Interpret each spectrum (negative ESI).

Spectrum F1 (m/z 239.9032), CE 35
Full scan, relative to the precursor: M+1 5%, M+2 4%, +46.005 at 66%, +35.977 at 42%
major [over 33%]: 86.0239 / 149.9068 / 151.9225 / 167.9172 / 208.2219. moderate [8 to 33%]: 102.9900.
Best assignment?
Probably not a sample metabolite as such: iron adduct ion, FeC3H4O7S-. Confidence 0.80. Observed at 30 s.

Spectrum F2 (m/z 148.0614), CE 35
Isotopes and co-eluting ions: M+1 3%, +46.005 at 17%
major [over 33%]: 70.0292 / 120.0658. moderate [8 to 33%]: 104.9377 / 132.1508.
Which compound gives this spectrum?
Tentative composition C5H10NO4-. Confidence 0.59. Observed at 30 s.
Fragment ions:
  m/z 70.0292 C3H4NO- (C2H6O3 lost)
  m/z 120.0658 C4H10NO3- (CO lost)

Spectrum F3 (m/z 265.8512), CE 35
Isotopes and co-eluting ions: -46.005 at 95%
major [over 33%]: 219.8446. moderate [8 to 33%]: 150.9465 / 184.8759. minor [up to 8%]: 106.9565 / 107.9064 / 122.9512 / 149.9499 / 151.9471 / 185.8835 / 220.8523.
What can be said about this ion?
Reads as inorganic or metal-containing ion. Confidence 0.80. Observed at 30 s.

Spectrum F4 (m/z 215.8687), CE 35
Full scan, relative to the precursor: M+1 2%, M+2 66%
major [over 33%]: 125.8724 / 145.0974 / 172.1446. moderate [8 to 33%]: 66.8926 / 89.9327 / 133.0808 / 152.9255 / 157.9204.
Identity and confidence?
Reads as inorganic or metal-containing ion. This scan alone may not settle the call. Confidence 0.78. Observed at 32 s.

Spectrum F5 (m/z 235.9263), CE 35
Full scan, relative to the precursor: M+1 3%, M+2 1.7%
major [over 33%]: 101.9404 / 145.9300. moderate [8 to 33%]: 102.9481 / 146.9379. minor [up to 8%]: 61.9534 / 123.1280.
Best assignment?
Reads as inorganic or metal-containing ion. Confidence 0.80. Observed at 33 s.

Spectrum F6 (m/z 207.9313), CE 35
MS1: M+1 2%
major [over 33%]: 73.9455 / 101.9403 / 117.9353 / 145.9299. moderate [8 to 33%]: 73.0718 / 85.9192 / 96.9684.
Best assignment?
Reads as inorganic or metal-containing ion. Confidence 0.80. Observed at 33 s.

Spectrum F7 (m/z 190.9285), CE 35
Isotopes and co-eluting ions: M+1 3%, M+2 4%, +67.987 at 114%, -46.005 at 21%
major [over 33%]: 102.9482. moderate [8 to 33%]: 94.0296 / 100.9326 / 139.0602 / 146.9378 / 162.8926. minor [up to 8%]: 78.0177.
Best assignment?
Reads as inorganic or metal-containing ion. Confidence 0.80. Observed at 33 s.

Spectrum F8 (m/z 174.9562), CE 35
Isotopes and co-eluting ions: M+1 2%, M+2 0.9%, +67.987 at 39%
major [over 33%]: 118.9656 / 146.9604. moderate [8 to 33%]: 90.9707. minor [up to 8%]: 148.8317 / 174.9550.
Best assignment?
Probably not a sample metabolite as such: calcium adduct ion, CaC3H3O6-. Confidence 0.89. Observed at 36 s.

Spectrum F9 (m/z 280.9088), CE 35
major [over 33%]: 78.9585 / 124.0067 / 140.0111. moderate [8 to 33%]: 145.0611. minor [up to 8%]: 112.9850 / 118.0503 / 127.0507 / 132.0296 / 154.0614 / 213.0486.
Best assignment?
Probably not a sample metabolite as such: salt cluster ion, C4H4O8NaK2-. This scan alone may not settle the call. Confidence 0.92. The spectrum may be mixed. Observed at 40 s.

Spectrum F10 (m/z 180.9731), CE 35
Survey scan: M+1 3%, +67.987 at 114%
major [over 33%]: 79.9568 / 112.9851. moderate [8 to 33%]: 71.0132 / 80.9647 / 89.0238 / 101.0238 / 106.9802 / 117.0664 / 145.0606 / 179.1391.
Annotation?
Reads as inorganic or metal-containing ion. Confidence 0.80. Observed at 40 s.

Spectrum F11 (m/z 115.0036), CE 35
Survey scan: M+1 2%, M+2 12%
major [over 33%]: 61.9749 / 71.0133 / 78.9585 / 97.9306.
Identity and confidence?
Tentative composition C4H3O4-. Possibly formed in the source. Some main peaks are unassigned, so the spectrum may be mixed. Observed at 47 s.

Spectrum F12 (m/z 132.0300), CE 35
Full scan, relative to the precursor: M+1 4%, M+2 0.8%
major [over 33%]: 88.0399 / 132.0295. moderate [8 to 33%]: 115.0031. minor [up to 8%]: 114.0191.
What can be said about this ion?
[M-H]- of C4H7NO4; best candidate, uncertain: Aspartic acid, NC(CC(=O)O)C(=O)O. Likely class: Carboxylic acids and derivatives. Confidence 0.55. Observed at 48 s.
Fragment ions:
  m/z 88.0399 C3H6NO2- (CO2 lost)
  m/z 114.0191 C4H4NO3- (H2O lost)
  m/z 115.0031 C4H3O4- (NH3 lost)
  m/z 132.0295 C4H6NO4- precursor
Possible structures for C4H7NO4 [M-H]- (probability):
  Aspartic acid, NC(CC(=O)O)C(=O)O 55%
  not listed 45%

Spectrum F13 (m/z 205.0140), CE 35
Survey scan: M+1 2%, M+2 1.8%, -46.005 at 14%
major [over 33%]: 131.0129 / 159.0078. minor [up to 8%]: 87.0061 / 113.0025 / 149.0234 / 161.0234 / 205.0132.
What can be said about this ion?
Reads as inorganic or metal-containing ion. This scan alone may not settle the call. Confidence 0.78. Observed at 48 s.

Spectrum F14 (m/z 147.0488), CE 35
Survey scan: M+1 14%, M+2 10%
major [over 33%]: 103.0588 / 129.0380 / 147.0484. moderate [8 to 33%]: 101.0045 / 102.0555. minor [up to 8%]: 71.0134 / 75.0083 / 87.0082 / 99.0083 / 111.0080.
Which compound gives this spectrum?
Ion formula C5H8NO4-; adduct and structure open. What was isolated is the M+1 isotope of that ion. Observed at 48 s.

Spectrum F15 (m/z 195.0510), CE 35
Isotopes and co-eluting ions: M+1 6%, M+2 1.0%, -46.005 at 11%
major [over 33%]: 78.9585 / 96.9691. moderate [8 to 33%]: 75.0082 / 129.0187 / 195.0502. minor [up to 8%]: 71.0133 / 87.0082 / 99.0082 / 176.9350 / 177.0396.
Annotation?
Ion formula C6H11O7-; adduct and structure open. Some main peaks are unassigned, so the spectrum may be mixed. Observed at 48 s.

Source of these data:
Organism or sample type: Homo sapiens
Acquired on: Thermo Fusion Tribrid Orbitrap
Preparation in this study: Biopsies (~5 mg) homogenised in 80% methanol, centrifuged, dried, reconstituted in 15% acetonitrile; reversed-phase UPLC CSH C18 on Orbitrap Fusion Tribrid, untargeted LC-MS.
Material: colon biopsy
Clinical group: ulcerative colitis
Treatment: after FMT-AID
Run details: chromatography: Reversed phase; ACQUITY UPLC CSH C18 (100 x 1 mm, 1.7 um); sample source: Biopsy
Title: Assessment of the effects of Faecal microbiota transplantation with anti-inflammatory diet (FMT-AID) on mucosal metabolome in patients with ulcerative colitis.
